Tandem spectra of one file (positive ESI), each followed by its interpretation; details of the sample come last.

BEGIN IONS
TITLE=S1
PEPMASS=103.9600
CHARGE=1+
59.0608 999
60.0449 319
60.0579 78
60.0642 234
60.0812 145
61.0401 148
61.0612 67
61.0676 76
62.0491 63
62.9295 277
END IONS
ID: No annotation. tR 7.6 min.

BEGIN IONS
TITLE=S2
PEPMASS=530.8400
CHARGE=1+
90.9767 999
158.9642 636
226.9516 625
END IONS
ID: Probably not a sample metabolite as such: salt cluster ion, C5H9O12Cl2Na7K+. Estimated probability 0.85. tR 7.6 min.

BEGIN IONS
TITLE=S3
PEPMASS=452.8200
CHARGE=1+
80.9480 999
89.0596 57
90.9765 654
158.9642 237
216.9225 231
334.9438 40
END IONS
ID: Reads as inorganic or metal-containing ion. Estimated probability 0.80. tR 7.6 min.

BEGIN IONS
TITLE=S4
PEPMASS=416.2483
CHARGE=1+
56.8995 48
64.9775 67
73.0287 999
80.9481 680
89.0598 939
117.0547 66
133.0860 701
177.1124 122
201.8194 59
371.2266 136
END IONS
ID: Ion C17H38NO10+, likely [M+NH4]+ of C17H34O10; structure open. Class: Carboxylic acids and derivatives. Estimated probability 0.88. tR 7.6 min.
Candidates for C17H34O10 [M+NH4]+, with the chance of each: O=COCCOCCOCCOCCOCCOCCOCCOCCO (in silico): 21% | something else: 79%
Annotated peaks: 371.2266 C16H35O9+ (CH3NO lost) | 177.1124 C8H17O4+ | 133.0860 C6H13O3+ | 117.0547 C5H9O3+ | 89.0598 C4H9O2+ | 73.0287 C3H5O2+

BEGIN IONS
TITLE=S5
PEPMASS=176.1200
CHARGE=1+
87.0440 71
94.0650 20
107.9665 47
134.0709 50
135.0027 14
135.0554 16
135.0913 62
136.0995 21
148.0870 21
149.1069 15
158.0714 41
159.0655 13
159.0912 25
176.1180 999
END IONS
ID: Ion formula probably C10H14N3+. Estimated probability 0.84. tR 7.7 min.
Annotated peaks: 176.1180 C10H14N3+ (precursor) | 159.0912 C10H11N2+ (NH3 lost) | 149.1069 C9H13N2+ (HCN lost) | 148.0870 C8H10N3+ (C2H4 lost) | 136.0995 C8H12N2+• | 135.0913 C8H11N2+ (C2H3N lost) | 134.0709 C7H8N3+ (C3H6 lost) | 94.0650 C6H8N+ (C4H6N2 lost)

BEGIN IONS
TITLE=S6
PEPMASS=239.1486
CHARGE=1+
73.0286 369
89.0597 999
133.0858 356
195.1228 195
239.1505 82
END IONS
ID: [M+H]+ of C10H22O6, probably pentaethylene glycol, OCCOCCOCCOCCOCCO. Class: Organooxygen compounds. Estimated probability 0.88. tR 7.7 min.
Candidates for C10H22O6 [M+H]+, with the chance of each: pentaethylene glycol, OCCOCCOCCOCCOCCO: 88% | something else: 12%
Annotated peaks: 239.1505 C10H23O6+ (precursor) | 195.1228 C8H19O5+ (C2H4O lost) | 133.0858 C6H13O3+ from *CCOCCOCCO | 89.0597 C4H9O2+ from *CCOCCO | 73.0286 C3H5O2+ (C7H18O4 lost)

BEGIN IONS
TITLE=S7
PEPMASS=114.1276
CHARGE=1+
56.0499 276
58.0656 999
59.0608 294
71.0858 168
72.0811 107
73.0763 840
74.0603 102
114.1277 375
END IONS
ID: Ion C7H16N+, likely [M+H]+ of C7H15N; structure open. Estimated probability 0.75. tR 7.7 min.
Candidates for C7H15N [M+H]+, with the chance of each: N-ethenyl-3-methylbutan-1-amine, C=CNCCC(C)C: 6% | 1-(3-methylbutyl)aziridine, CC(C)CCN1CC1: 5% | something else: 89%
Annotated peaks: 114.1277 C7H16N+ (precursor) | 72.0811 C4H10N+ (C3H6 lost) | 71.0858 C5H11+ (C2H5N lost) | 58.0656 C3H8N+ (C4H8 lost) | 56.0499 C3H6N+ (C4H10 lost)

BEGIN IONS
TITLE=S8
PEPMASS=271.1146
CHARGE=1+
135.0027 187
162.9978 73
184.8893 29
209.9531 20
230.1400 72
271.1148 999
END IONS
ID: Reads as inorganic or metal-containing ion. This scan alone may not settle the call. Estimated probability 0.78. tR 7.7 min.

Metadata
Source given for the study: environmental samples
MS platform: Q Exactive
Preparation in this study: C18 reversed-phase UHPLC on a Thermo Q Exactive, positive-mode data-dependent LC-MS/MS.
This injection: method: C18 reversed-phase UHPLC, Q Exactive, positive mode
Dataset: EMP 500 Metabolomics
Keywords: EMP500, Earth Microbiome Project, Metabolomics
